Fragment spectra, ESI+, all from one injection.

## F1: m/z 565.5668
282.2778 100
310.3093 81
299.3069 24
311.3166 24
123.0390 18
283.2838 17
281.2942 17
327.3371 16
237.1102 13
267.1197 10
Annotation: Likely N-[2-(hexadecanoylamino)ethyl]octadecanamide, CCCCCCCCCCCCCCCCCC(=O)NCCNC(=O)CCCCCCCCCCCCCCC or a close isomer (C36H72N2O2, [M+H]+). Confidence 0.71. Retention 540 s.
Ranked candidates for C36H72N2O2 [M+H]+: N-[2-(hexadecanoylamino)ethyl]octadecanamide, CCCCCCCCCCCCCCCCCC(=O)NCCNC(=O)CCCCCCCCCCCCCCC (0.71); none of these (0.29)
Peaks: 281.2942 C18H37N2+; 282.2778 C18H36NO+; 310.3093 C20H40NO+; 327.3371 C20H43N2O+

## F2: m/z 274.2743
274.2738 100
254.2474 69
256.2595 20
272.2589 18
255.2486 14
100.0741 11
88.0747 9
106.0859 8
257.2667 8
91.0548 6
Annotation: Ion formula C16H36NO2+; adduct and structure open. Retention 323 s.

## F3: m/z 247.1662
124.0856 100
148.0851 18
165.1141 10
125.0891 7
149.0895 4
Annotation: Tentative composition C12H19N6+. Confidence 0.74. Retention 530 s.
Peaks: 124.0856 C6H10N3+; 148.0851 C8H10N3+ (loss of C4H9N3)

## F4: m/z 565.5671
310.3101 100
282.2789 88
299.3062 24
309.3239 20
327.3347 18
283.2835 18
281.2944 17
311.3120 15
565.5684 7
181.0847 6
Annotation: Likely N-[2-(hexadecanoylamino)ethyl]octadecanamide, CCCCCCCCCCCCCCCCCC(=O)NCCNC(=O)CCCCCCCCCCCCCCC or a close isomer (C36H72N2O2, [M+H]+). Confidence 0.72. Retention 552 s.
Ranked candidates for C36H72N2O2 [M+H]+: N-[2-(hexadecanoylamino)ethyl]octadecanamide, CCCCCCCCCCCCCCCCCC(=O)NCCNC(=O)CCCCCCCCCCCCCCC (0.72); none of these (0.28)
Peaks: 281.2944 C18H37N2+; 282.2789 C18H36NO+; 309.3239 C20H41N2+; 310.3101 C20H40NO+; 327.3347 C20H43N2O+; 565.5684 C36H73N2O2+ (precursor)

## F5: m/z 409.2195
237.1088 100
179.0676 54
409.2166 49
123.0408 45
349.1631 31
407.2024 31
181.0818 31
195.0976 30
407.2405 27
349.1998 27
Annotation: Tentative composition C20H34NaO7+. This spectrum alone may not be enough to confirm it. Confidence 0.63. Retention 682 s.
Peaks: 123.0408 C5H8NaO2+; 181.0818 C8H14NaO3+; 195.0976 C9H16NaO3+; 349.1998 C20H29O5+ (loss of H5NaO2); 409.2166 C20H34NaO7+ (precursor)

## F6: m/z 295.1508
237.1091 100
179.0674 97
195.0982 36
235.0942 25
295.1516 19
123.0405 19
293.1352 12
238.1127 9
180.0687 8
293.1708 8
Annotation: Tentative composition C14H24NaO5+. Confidence 0.80. Retention 625 s.
Ranked candidates for C14H24O5 [M+Na]+: 1,2-bis[(4S)-2,2-dimethyl-1,3-dioxolan-4-yl]but-3-en-2-ol, C=CC(O)(CC1COC(C)(C)O1)C1COC(C)(C)O1 (0.16); none of these (0.84)
Peaks: 123.0405 C5H8NaO2+; 179.0674 C8H12NaO3+; 195.0982 C9H16NaO3+; 235.0942 C11H16NaO4+ (loss of C3H8O); 295.1516 C14H24NaO5+ (precursor)

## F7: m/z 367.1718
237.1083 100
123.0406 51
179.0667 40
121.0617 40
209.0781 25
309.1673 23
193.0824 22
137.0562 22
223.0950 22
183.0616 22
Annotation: C17H28NaO7+; most likely C17H28O7 as [M+Na]+. No structure assigned. This scan alone may not settle the call. Confidence 0.78. Retention 653 s.
Peaks: 121.0617 C6H10NaO+; 123.0406 C5H8NaO2+; 137.0562 C6H10NaO2+; 179.0667 C8H12NaO3+; 183.0616 C7H12NaO4+; 193.0824 C9H14NaO3+; 223.0950 C12H15O4+; 237.1083 C11H18NaO4+

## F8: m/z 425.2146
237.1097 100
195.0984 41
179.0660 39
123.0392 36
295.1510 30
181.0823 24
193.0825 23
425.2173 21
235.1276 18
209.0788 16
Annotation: C20H34NaO8+; most likely C20H34O8 as [M+Na]+. No structure assigned. Confidence 0.89. Retention 679 s.
Peaks: 179.0660 C8H12NaO3+; 181.0823 C8H14NaO3+; 193.0825 C9H14NaO3+; 195.0984 C9H16NaO3+; 209.0788 C11H13O4+; 235.1276 C12H20NaO3+

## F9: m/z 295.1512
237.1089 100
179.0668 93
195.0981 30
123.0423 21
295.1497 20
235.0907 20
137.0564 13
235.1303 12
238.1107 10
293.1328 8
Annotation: Tentative composition C14H24NaO5+. Confidence 0.80. Retention 658 s.
Ranked candidates for C14H24O5 [M+Na]+: 1,2-bis[(4S)-2,2-dimethyl-1,3-dioxolan-4-yl]but-3-en-2-ol, C=CC(O)(CC1COC(C)(C)O1)C1COC(C)(C)O1 (0.16); none of these (0.84)
Peaks: 123.0423 C7H7O2+; 137.0564 C6H10NaO2+; 179.0668 C8H12NaO3+; 195.0981 C9H16NaO3+; 235.0907 C11H16NaO4+ (loss of C3H8O); 295.1497 C14H24NaO5+ (precursor)

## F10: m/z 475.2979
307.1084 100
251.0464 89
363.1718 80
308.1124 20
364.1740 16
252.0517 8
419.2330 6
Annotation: C28H44O4P+; most likely C28H43O4P as [M+H]+. No structure assigned. Class: Organic phosphoric acids and derivatives. Confidence 0.90. Retention 480 s.
Ranked candidates for C28H43O4P [M+H]+: bis(2,4-ditert-butylphenyl) hydrogen phosphate, CC(C)(C)c1ccc(OP(=O)(O)Oc2ccc(C(C)(C)C)cc2C(C)(C)C)c(C(C)(C)C)c1 (0.30); bis(2,6-ditert-butylphenyl) hydrogen phosphate, CC(C)(C)c1cccc(C(C)(C)C)c1OP(=O)(O)Oc1c(C(C)(C)C)cccc1C(C)(C)C (0.07); CC(C)(C)CC(C)(C)c1ccc(OP(=O)(O)Oc2ccc(C(C)(C)CC(C)(C)C)cc2)cc1 (0.04); bis(3,5-ditert-butylphenyl) hydrogen phosphate, CC(C)(C)c1cc(OP(=O)(O)Oc2cc(C(C)(C)C)cc(C(C)(C)C)c2)cc(C(C)(C)C)c1 (0.03); none of these (0.56)
Peaks: 307.1084 C16H20O4P+; 363.1718 C20H28O4P+; 419.2330 C24H36O4P+ (loss of C4H8)

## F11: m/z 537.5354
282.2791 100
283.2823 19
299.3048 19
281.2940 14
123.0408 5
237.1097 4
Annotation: Tentatively N-[2-(hexadecanoylamino)ethyl]hexadecanamide, CCCCCCCCCCCCCCCC(=O)NCCNC(=O)CCCCCCCCCCCCCCC or a related isomer (C34H68N2O2, [M+H]+). Class: Fatty Acyls. Confidence 0.66. Retention 677 s.
Ranked candidates for C34H68N2O2 [M+H]+: N-[2-(hexadecanoylamino)ethyl]hexadecanamide, CCCCCCCCCCCCCCCC(=O)NCCNC(=O)CCCCCCCCCCCCCCC (0.66); none of these (0.34)
Peaks: 281.2940 C18H37N2+; 282.2791 C18H36NO+; 299.3048 C18H39N2O+

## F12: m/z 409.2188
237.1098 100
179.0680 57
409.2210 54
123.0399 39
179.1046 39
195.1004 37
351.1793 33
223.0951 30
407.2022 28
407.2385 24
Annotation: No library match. Candidate ion formulas, none certain: C20H34NaO7+, score 0.10. Retention 647 s.

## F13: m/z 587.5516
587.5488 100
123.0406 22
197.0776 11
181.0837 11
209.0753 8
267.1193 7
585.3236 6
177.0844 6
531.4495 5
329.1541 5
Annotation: Tentative composition C36H72N2NaO2+. Another ion of the same compound would help confirm this. Retention 541 s.

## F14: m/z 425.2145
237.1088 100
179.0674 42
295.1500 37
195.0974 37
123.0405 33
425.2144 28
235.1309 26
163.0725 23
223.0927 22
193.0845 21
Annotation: C20H34NaO8+; most likely C20H34O8 as [M+Na]+. No structure assigned. Confidence 0.90. Retention 616 s.
Peaks: 123.0405 C5H8NaO2+; 163.0725 C8H12NaO2+; 193.0845 C11H13O3+; 195.0974 C9H16NaO3+; 223.0927 C10H16NaO4+; 235.1309 C14H19O3+; 425.2144 C20H34NaO8+ (precursor)

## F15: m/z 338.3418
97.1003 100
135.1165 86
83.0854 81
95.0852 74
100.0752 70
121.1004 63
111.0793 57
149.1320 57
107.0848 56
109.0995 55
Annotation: C22H44NO+; most likely C22H43NO as [M+H]+. No structure assigned. Class: Fatty Acyls. Confidence 0.95. Retention 579 s.
Peaks: 83.0854 C6H11+; 95.0852 C7H11+; 97.1003 C7H13+; 100.0752 C5H10NO+; 107.0848 C8H11+; 109.0995 C8H13+; 111.0793 C7H11O+; 121.1004 C9H13+; 135.1165 C10H15+; 149.1320 C11H17+

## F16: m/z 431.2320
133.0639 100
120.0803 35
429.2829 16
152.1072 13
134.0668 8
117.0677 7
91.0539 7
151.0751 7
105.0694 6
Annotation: Tentative composition C27H31N2O3+. Confidence 0.61. Retention 331 s.
Ranked candidates for C27H30N2O3 [M+H]+: Cc1cc(C)cc(C(=O)NC(Cc2ccccc2)C(=O)NC(CO)Cc2ccccc2)c1 (in silico) (0.11); none of these (0.89)
Peaks: 91.0539 C7H7+; 105.0694 C8H9+; 117.0677 C9H9+; 120.0803 C8H10N+; 133.0639 C9H9O+; 151.0751 C9H11O2+

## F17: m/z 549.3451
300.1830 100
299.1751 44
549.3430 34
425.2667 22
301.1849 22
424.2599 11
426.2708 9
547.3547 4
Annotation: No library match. Candidate ion formulas, none certain: C32H45N4O4+, score 0.09. Retention 279 s.

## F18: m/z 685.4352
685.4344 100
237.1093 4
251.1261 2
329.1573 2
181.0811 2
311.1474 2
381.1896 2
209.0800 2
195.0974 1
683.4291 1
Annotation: Ion formula C42H63NaO4P+; adduct and structure open. Another ion of the same compound would help confirm this. Retention 657 s.

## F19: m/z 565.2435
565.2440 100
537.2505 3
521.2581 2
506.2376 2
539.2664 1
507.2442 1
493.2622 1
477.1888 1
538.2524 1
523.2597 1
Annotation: Tentative composition C33H33N4O5+. This scan alone may not settle the call. Retention 419 s.

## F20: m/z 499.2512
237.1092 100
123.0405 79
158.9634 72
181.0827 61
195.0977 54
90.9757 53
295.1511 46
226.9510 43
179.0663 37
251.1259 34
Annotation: Tentative composition C23H40NaO10+. This scan alone may not settle the call. Confidence 0.73. Retention 694 s.
Peaks: 123.0405 C5H8NaO2+; 179.0663 C8H12NaO3+; 181.0827 C8H14NaO3+; 195.0977 C9H16NaO3+; 251.1259 C14H19O4+

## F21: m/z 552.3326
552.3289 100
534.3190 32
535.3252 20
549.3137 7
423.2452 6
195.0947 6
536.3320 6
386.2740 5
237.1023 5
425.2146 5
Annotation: Tentative composition C33H46NO6+. This scan alone may not settle the call. Confidence 0.78. Retention 312 s.
Peaks: 534.3190 C33H44NO5+ (loss of H2O); 552.3289 C33H46NO6+ (precursor)

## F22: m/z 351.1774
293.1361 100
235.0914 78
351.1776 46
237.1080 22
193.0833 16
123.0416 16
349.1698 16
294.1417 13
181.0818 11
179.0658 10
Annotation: C17H28NaO6+; most likely C17H28O6 as [M+Na]+. No structure assigned. Confidence 0.81. Retention 690 s.
Peaks: 123.0416 C5H8NaO2+; 179.0658 C8H12NaO3+; 181.0818 C8H14NaO3+; 235.0914 C11H16NaO4+; 237.1080 C11H18NaO4+; 351.1776 C17H28NaO6+ (precursor)

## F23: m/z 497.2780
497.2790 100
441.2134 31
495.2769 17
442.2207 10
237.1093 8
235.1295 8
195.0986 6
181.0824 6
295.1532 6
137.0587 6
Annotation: [M+H]+ of C24H40N4O5S; best candidate, uncertain: Cc1c(C)c(S(=O)(=O)NC(N)=NCCCC(N)C(=O)OC(C)(C)C)c(C)c2c1OC(C)(C)CC2. This scan alone may not settle the call. Confidence 0.53. Retention 480 s.
Ranked candidates for C24H40N4O5S [M+H]+: Cc1c(C)c(S(=O)(=O)NC(N)=NCCCC(N)C(=O)OC(C)(C)C)c(C)c2c1OC(C)(C)CC2 (0.53); none of these (0.47)
Peaks: 137.0587 C8H9O2+; 237.1093 C13H17O4+; 441.2134 C20H33N4O5S+ (loss of C4H8)

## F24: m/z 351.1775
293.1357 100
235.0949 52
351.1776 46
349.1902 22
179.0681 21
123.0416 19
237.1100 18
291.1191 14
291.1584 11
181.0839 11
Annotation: C17H28NaO6+; most likely C17H28O6 as [M+Na]+. No structure assigned. Retention 624 s.

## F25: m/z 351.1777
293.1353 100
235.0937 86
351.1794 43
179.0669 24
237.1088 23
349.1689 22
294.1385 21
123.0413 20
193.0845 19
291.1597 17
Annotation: C17H28NaO6+; most likely C17H28O6 as [M+Na]+. No structure assigned. Confidence 0.82. Retention 657 s.
Peaks: 123.0413 C5H8NaO2+; 179.0669 C8H12NaO3+; 193.0845 C11H13O3+; 235.0937 C11H16NaO4+

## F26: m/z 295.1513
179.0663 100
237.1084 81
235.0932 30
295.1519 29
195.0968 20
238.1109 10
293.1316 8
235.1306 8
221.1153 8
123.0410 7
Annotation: Tentative composition C14H24NaO5+. Confidence 0.80. Retention 593 s.
Ranked candidates for C14H24O5 [M+Na]+: 1,2-bis[(4S)-2,2-dimethyl-1,3-dioxolan-4-yl]but-3-en-2-ol, C=CC(O)(CC1COC(C)(C)O1)C1COC(C)(C)O1 (0.16); none of these (0.84)
Peaks: 123.0410 C5H8NaO2+; 179.0663 C8H12NaO3+; 195.0968 C9H16NaO3+; 221.1153 C13H17O3+ (loss of CH7NaO2); 235.0932 C11H16NaO4+ (loss of C3H8O); 235.1306 C14H19O3+ (loss of H5NaO2); 295.1519 C14H24NaO5+ (precursor)

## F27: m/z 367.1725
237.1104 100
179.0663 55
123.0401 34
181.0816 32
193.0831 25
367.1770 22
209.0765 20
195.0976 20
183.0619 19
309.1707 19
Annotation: C17H28NaO7+; most likely C17H28O7 as [M+Na]+. No structure assigned. This scan alone may not settle the call. Confidence 0.76. Retention 620 s.
Peaks: 123.0401 C5H8NaO2+; 179.0663 C8H12NaO3+; 181.0816 C8H14NaO3+; 183.0619 C7H12NaO4+; 195.0976 C9H16NaO3+; 209.0765 C9H14NaO4+; 237.1104 C13H17O4+

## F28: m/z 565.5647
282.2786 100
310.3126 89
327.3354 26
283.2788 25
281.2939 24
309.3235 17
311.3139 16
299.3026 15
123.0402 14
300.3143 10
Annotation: C36H73N2O2+; most likely C36H72N2O2 as [M+H]+. No structure assigned. This scan alone may not settle the call. Confidence 0.76. Retention 541 s.
Ranked candidates for C36H72N2O2 [M+H]+: N-[2-(hexadecanoylamino)ethyl]octadecanamide, CCCCCCCCCCCCCCCCCC(=O)NCCNC(=O)CCCCCCCCCCCCCCC (0.22); N-[4-(hexadecanoylamino)butyl]hexadecanamide, CCCCCCCCCCCCCCCC(=O)NCCCCNC(=O)CCCCCCCCCCCCCCC (0.11); none of these (0.67)
Peaks: 281.2939 C18H37N2+; 282.2786 C18H36NO+; 299.3026 C18H39N2O+; 309.3235 C20H41N2+; 327.3354 C20H43N2O+

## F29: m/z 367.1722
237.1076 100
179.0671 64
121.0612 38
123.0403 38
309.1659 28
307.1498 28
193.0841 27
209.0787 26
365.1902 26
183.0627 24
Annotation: Tentative composition C19H23N6S+. This scan alone may not settle the call. Some main peaks are unassigned, so the spectrum may be mixed. Retention 683 s.

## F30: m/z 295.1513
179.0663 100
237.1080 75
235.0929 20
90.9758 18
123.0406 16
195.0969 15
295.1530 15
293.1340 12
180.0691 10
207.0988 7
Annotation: Tentative composition C14H24NaO5+. Confidence 0.80. Retention 688 s.
Ranked candidates for C14H24O5 [M+Na]+: 1,2-bis[(4S)-2,2-dimethyl-1,3-dioxolan-4-yl]but-3-en-2-ol, C=CC(O)(CC1COC(C)(C)O1)C1COC(C)(C)O1 (0.16); none of these (0.84)
Peaks: 123.0406 C5H8NaO2+; 179.0663 C8H12NaO3+; 195.0969 C9H16NaO3+; 235.0929 C11H16NaO4+ (loss of C3H8O); 237.1080 C11H18NaO4+ (loss of C3H6O)

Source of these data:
Species: Ceratotherium simum simum
Mass spectrometer: maXis
Preparation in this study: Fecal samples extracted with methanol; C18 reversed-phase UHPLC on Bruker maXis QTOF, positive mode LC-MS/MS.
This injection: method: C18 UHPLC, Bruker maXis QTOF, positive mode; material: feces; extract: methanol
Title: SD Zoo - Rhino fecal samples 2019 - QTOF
Keywords: rhino, transition, fecal metabolome
